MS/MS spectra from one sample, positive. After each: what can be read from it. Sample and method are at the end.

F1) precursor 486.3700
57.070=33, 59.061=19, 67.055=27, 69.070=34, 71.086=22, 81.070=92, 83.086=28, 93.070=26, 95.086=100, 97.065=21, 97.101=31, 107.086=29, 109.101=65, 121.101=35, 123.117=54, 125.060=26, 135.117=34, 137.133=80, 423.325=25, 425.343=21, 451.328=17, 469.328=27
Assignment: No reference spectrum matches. Formula candidates: C27H53NO4P+, score 0.20. Fragments with one fitting formula: 137.133 C10H17+, 135.117 C10H15+, 123.117 C9H15+, 109.101 C8H13+, 107.086 C8H11+, 97.101 C7H13+, 95.086 C7H11+, 93.070 C7H9+, 83.086 C6H11+, 81.070 C6H9+, 71.086 C5H11+, 69.070 C5H9+, 67.055 C5H7+, 59.061 C2H7N2+, 57.070 C4H9+. Elutes at 319 s.

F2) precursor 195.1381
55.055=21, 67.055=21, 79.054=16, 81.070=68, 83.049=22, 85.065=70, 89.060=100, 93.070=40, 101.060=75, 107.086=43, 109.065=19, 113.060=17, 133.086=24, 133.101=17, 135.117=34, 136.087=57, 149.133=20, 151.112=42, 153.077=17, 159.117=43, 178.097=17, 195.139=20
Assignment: Ion C12H19O2+, likely [M+H]+ of C12H18O2; structure open. Elutes at 357 s.
Peak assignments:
  195.139 precursor
  159.117 C12H15+ (2 H2O lost)
  151.112 C10H15O+ (C2H4O lost)
  149.133 C11H17+ (CH2O2 lost)
  135.117 C10H15+ (C2H4O2 lost)
  133.101 C10H13+ (C2H6O2 lost)
  113.060 C6H9O2+ (C6H10 lost)
  109.065 C7H9O+ (C5H10O lost)
  107.086 C8H11+ (C4H8O2 lost)
  101.060 C5H9O2+ (C7H10 lost)
  93.070 C7H9+
  85.065 C5H9O+
  83.049 C5H7O+
  81.070 C6H9+
  79.054 C6H7+
  67.055 C5H7+
  55.055 C4H7+

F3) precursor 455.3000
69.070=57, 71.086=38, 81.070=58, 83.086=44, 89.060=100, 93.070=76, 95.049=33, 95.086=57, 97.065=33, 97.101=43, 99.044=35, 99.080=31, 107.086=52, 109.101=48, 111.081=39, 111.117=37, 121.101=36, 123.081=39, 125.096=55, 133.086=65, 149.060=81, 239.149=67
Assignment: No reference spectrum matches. Formula candidates: C25H43O7+, score 0.53. If C25H43O7+: peaks explained: 239.149 C10H23O6+, 149.060 C9H9O2+, 111.117 C8H15+, 111.081 C7H11O+, 109.101 C8H13+, 107.086 C8H11+, 99.080 C6H11O+, 99.044 C5H7O2+, 97.101 C7H13+, 97.065 C6H9O+, 95.086 C7H11+, 95.049 C6H7O+, 93.070 C7H9+, 83.086 C6H11+, 81.070 C6H9+, 71.086 C5H11+, 69.070 C5H9+. Elutes at 230 s.

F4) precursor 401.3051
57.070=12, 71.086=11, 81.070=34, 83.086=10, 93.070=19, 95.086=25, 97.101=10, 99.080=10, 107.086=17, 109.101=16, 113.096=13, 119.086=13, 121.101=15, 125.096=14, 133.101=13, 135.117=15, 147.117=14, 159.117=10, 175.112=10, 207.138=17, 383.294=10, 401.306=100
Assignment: Composition C26H41O3+; not identified further. This scan alone may not settle the call. Elutes at 252 s.
Peak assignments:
  401.306 precursor
  383.294 C26H39O2+ (H2O lost)
  207.138 C13H19O2+
  175.112 C12H15O+
  159.117 C12H15+
  147.117 C11H15+
  135.117 C10H15+
  133.101 C10H13+
  119.086 C9H11+
  113.096 C7H13O+
  109.101 C8H13+
  107.086 C8H11+
  99.080 C6H11O+
  97.101 C7H13+
  95.086 C7H11+
  93.070 C7H9+
  83.086 C6H11+
  81.070 C6H9+
  71.086 C5H11+
  57.070 C4H9+

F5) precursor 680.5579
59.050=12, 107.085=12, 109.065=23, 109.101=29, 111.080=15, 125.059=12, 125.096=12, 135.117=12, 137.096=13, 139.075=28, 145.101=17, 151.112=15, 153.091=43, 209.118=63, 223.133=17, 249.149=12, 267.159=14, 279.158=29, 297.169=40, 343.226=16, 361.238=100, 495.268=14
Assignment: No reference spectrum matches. Formula candidates: C37H79NO7P+, score 0.51; C44H74NO4+, score 0.15. If right, neutral C37H78NO7P, [M+H]+. If C37H79NO7P+: fragments: 279.158 C16H23O4+, 267.159 C15H23O4+, 249.149 C15H21O3+, 223.133 C13H19O3+, 209.118 C12H17O3+, 153.091 C9H13O2+, 151.112 C10H15O+, 145.101 C11H13+, 139.075 C8H11O2+, 137.096 C9H13O+, 135.117 C10H15+, 125.059 C7H9O2+, 111.080 C7H11O+, 109.101 C8H13+, 109.065 C7H9O+, 107.085 C8H11+, 59.050 C3H7O+. Elutes at 385 s.

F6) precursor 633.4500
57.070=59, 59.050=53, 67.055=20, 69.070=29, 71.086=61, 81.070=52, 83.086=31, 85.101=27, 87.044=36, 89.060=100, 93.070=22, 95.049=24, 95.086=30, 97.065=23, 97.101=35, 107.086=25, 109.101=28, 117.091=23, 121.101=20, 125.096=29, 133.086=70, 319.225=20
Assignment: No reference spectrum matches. Formula candidates: C34H66O8P+, score 0.27. Fragments with one fitting formula: 109.101 C8H13+, 107.086 C8H11+, 97.101 C7H13+, 95.086 C7H11+, 93.070 C7H9+, 89.060 C4H9O2+, 87.044 C4H7O2+, 85.101 C6H13+, 83.086 C6H11+, 81.070 C6H9+, 71.086 C5H11+, 69.070 C5H9+, 67.055 C5H7+, 59.050 C3H7O+, 57.070 C4H9+. Elutes at 329 s.

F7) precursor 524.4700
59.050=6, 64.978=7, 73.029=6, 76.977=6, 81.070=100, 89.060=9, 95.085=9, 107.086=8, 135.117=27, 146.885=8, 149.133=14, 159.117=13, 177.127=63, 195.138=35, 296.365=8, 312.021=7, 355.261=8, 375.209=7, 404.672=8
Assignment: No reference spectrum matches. Formula candidates: C32H62NO4+, score 0.35. Fragments with one fitting formula: 159.117 C12H15+, 149.133 C11H17+, 135.117 C10H15+, 107.086 C8H11+, 95.085 C7H11+, 89.060 C4H9O2+, 81.070 C6H9+, 73.029 C3H5O2+, 59.050 C3H7O+. Elutes at 396 s.

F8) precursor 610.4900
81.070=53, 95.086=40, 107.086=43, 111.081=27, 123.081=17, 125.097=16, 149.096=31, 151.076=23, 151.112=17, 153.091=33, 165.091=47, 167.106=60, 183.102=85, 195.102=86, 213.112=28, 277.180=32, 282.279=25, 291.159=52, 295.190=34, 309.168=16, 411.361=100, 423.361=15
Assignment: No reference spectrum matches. No formula scored well. Fragments with one fitting formula: 107.086 C8H11+, 95.086 C7H11+, 81.070 C6H9+. Elutes at 375 s.

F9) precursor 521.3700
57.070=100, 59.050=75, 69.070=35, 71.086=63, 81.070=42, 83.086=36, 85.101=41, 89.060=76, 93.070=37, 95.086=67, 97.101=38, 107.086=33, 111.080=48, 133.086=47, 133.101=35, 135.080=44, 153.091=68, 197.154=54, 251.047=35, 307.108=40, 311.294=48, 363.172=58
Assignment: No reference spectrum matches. Formula candidates: C27H53O9+, score 0.22. Fragments with one fitting formula: 133.101 C10H13+, 107.086 C8H11+, 97.101 C7H13+, 95.086 C7H11+, 93.070 C7H9+, 89.060 C4H9O2+, 85.101 C6H13+, 83.086 C6H11+, 81.070 C6H9+, 71.086 C5H11+, 69.070 C5H9+, 59.050 C3H7O+, 57.070 C4H9+. Elutes at 338 s.

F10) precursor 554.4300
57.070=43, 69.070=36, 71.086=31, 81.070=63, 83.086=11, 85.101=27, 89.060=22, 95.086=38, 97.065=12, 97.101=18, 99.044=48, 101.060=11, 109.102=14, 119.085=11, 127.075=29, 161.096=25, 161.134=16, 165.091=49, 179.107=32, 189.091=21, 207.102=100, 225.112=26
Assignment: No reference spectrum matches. Formula candidates: C34H56N3O3+, score 0.09. Fragments with one fitting formula: 161.134 C12H17+, 119.085 C9H11+, 109.102 C8H13+, 97.101 C7H13+, 95.086 C7H11+, 89.060 C4H9O2+, 85.101 C6H13+, 83.086 C6H11+, 81.070 C6H9+, 71.086 C5H11+, 69.070 C5H9+, 57.070 C4H9+. Elutes at 377 s.

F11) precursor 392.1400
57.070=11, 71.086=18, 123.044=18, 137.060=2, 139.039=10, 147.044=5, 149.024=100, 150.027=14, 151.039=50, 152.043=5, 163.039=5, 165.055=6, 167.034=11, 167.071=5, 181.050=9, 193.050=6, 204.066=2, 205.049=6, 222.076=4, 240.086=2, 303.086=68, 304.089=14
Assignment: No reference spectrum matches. No formula scored well. Fragments with one fitting formula: 71.086 C5H11+, 57.070 C4H9+. Elutes at 89 s.

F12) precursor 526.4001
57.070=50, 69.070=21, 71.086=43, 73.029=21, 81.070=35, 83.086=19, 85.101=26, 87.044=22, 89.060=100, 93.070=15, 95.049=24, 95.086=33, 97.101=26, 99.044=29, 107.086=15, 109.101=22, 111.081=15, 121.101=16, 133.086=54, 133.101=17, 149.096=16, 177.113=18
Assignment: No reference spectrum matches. No formula scored well. Fragments with one fitting formula: 133.101 C10H13+, 109.101 C8H13+, 107.086 C8H11+, 97.101 C7H13+, 95.086 C7H11+, 93.070 C7H9+, 89.060 C4H9O2+, 87.044 C4H7O2+, 85.101 C6H13+, 83.086 C6H11+, 81.070 C6H9+, 73.029 C3H5O2+, 71.086 C5H11+, 69.070 C5H9+, 57.070 C4H9+. Elutes at 321 s.

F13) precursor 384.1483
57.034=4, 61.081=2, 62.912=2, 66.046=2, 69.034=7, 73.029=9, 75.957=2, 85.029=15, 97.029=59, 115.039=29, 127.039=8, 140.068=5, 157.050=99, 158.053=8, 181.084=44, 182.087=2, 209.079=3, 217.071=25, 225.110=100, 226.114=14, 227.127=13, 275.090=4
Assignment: Ion C14H26NO11+, likely [M+NH4]+ of C14H22O11; structure open. Elutes at 75 s.
Peak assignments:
  227.127 C12H19O4+
  217.071 C9H13O6+
  157.050 C7H9O4+
  127.039 C6H7O3+
  115.039 C5H7O3+
  97.029 C5H5O2+
  85.029 C4H5O2+
  73.029 C3H5O2+
  69.034 C4H5O+
  57.034 C3H5O+

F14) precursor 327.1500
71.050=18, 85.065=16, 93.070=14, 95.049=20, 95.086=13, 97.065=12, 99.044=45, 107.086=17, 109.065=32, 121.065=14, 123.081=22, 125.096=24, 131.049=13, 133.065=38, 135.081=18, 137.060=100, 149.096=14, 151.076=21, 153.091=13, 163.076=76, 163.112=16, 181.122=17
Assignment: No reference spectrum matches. No formula scored well. Fragments with one fitting formula: 107.086 C8H11+, 95.086 C7H11+, 93.070 C7H9+. Elutes at 132 s.

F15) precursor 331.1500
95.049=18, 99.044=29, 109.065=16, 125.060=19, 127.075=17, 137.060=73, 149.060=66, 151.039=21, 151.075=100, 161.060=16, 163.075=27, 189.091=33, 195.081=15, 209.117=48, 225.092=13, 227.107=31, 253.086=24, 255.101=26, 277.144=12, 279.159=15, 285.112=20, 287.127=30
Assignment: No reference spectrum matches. No formula scored well. Elutes at 127 s.

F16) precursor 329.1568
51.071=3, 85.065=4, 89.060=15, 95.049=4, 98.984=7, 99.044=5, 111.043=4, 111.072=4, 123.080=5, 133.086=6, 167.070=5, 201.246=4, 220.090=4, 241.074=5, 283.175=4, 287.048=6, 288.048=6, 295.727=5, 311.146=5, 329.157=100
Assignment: Ion formula probably C14H26NaO7+. This ion alone may not settle the call. Elutes at 79 s.
Peak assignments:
  329.157 precursor
  311.146 C14H24NaO6+ (H2O lost)
  167.070 C9H11O3+
  133.086 C6H13O3+
  111.043 C6H7O2+
  99.044 C5H7O2+
  95.049 C6H7O+
  89.060 C4H9O2+
  85.065 C5H9O+

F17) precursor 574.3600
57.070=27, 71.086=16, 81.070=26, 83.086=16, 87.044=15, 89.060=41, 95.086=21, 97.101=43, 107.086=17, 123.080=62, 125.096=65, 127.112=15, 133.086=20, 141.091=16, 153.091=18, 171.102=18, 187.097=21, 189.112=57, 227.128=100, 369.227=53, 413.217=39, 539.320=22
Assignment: Ion formula probably C29H52NO10+. Elutes at 262 s.
Peak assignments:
  539.320 C29H47O9+ (H2O + NH3 lost)
  413.217 C21H33O8+
  369.227 C20H33O6+
  227.128 C12H19O4+
  189.112 C9H17O4+
  187.097 C9H15O4+
  171.102 C9H15O3+
  153.091 C9H13O2+
  141.091 C8H13O2+
  133.086 C6H13O3+
  127.112 C8H15O+
  107.086 C8H11+
  97.101 C7H13+
  95.086 C7H11+
  89.060 C4H9O2+
  87.044 C4H7O2+
  83.086 C6H11+
  81.070 C6H9+
  71.086 C5H11+
  57.070 C4H9+

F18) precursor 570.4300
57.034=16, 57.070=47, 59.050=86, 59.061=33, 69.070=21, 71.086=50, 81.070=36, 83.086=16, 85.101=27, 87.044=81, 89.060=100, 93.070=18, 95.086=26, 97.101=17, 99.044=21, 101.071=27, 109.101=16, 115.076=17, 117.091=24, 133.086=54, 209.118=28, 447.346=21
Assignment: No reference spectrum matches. No formula scored well. Fragments with one fitting formula: 109.101 C8H13+, 101.071 C4H9N2O+, 97.101 C7H13+, 95.086 C7H11+, 93.070 C7H9+, 89.060 C4H9O2+, 87.044 C4H7O2+, 85.101 C6H13+, 83.086 C6H11+, 81.070 C6H9+, 71.086 C5H11+, 69.070 C5H9+, 59.061 C2H7N2+, 59.050 C3H7O+, 57.070 C4H9+, 57.034 C3H5O+. Elutes at 305 s.

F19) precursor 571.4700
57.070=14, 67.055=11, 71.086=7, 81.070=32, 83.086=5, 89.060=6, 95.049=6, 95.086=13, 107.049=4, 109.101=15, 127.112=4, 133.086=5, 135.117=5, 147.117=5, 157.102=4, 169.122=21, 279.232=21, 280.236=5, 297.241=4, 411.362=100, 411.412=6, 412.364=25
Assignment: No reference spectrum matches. Formula candidates: C32H63N2O6+, score 0.21. Fragments with one fitting formula: 147.117 C11H15+, 135.117 C10H15+, 109.101 C8H13+, 95.086 C7H11+, 89.060 C4H9O2+, 81.070 C6H9+, 71.086 C5H11+, 67.055 C5H7+, 57.070 C4H9+. Elutes at 383 s.

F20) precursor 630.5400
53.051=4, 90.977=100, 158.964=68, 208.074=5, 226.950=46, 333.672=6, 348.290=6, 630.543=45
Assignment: Composition C38H73NNaO4+; not identified further. This ion alone may not settle the call. Some main peaks are unassigned, so the spectrum may be mixed. Elutes at 459 s.

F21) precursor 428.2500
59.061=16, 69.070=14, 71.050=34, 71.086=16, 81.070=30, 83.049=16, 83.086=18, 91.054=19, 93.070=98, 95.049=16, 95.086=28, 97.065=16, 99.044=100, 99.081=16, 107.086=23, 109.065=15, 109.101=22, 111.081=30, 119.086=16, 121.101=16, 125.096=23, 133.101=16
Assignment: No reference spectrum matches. Formula candidates: C18H38NO10+, score 0.22. Fragments with one fitting formula: 133.101 C10H13+, 119.086 C9H11+, 109.101 C8H13+, 107.086 C8H11+, 95.086 C7H11+, 93.070 C7H9+, 91.054 C7H7+, 83.086 C6H11+, 81.070 C6H9+, 71.086 C5H11+, 69.070 C5H9+, 59.061 C2H7N2+. Elutes at 240 s.

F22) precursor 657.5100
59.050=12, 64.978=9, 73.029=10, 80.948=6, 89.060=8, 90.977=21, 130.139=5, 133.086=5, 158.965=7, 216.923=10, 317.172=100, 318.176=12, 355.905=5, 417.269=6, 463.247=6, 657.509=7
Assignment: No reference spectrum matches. No formula scored well. Fragments with one fitting formula: 89.060 C4H9O2+, 73.029 C3H5O2+, 59.050 C3H7O+. Elutes at 425 s.

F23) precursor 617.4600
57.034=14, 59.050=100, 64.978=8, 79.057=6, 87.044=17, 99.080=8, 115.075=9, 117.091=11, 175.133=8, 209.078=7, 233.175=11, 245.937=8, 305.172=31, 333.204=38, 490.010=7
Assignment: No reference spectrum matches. Formula candidates: C32H66NaO9+, score 0.20. Fragments with one fitting formula: 87.044 C4H7O2+, 59.050 C3H7O+, 57.034 C3H5O+. Elutes at 410 s.

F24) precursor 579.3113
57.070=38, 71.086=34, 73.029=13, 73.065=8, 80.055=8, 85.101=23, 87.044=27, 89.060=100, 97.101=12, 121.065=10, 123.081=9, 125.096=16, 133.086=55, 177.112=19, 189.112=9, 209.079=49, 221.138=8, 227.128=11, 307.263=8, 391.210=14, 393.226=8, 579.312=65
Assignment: Ion formula probably C29H48NaO10+. Elutes at 262 s.
Peak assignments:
  579.312 precursor
  227.128 C12H19O4+
  221.138 C10H21O5+
  209.079 C9H14NaO4+
  189.112 C9H17O4+
  177.112 C8H17O4+
  133.086 C6H13O3+
  121.065 C8H9O+
  97.101 C7H13+
  89.060 C4H9O2+
  87.044 C4H7O2+
  85.101 C6H13+
  73.065 C4H9O+
  73.029 C3H5O2+
  71.086 C5H11+
  57.070 C4H9+

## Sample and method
Organism or sample type: Homo sapiens
Mass spectrometer: Q Exactive
Method: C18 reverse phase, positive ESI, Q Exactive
Time: day 5
Material: arm skin swab
Extract: ethanol-water (9:1)
Keywords: SEED, untargeted metabolomics, fecal
